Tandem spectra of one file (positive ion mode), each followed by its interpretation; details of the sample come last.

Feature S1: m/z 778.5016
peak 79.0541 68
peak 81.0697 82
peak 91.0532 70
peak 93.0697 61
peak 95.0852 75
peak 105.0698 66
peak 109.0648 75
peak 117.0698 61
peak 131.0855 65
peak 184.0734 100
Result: Ion formula probably C43H73NO9P+. CE 27.5.

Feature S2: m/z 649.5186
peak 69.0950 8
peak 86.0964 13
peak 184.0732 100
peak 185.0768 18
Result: Probably SM 30:1;O2, C35H71N2O6P, as [M+H]+. The selected precursor is its M+2 isotope peak. CE 27.5.

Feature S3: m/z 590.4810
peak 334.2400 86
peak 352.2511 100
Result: Ion formula probably C33H68NO5S+. CE 27.5.

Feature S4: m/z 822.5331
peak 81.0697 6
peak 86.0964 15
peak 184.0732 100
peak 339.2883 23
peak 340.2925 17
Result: Small ions: 86.0964 C5H12N+, 81.0697 C6H9+. Formula: undetermined. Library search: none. CE 27.5.

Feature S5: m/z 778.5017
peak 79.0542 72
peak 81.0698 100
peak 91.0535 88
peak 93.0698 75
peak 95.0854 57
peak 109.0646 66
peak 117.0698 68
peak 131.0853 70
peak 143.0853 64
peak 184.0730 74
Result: Ion formula probably C43H73NO9P+. CE 27.5.

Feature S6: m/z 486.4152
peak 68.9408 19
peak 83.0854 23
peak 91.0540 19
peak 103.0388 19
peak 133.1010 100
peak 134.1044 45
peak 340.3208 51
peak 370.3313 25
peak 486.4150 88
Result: Small ions: 133.1010 C10H13+, 103.0388 C4H7O3+, 91.0540 C7H7+, 83.0854 C6H11+. Formula: undetermined. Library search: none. CE 27.5.

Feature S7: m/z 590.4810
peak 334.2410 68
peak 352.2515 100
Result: Assigned ions: 352.2515 C17H38NO4S+, 334.2410 C17H36NO3S+. Ion formula probably C33H68NO5S+. CE 27.5.

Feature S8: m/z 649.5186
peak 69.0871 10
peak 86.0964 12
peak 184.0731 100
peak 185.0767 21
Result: Probably SM 30:1;O2, C35H71N2O6P, as [M+H]+. The selected precursor is its M+2 isotope peak. CE 27.5.
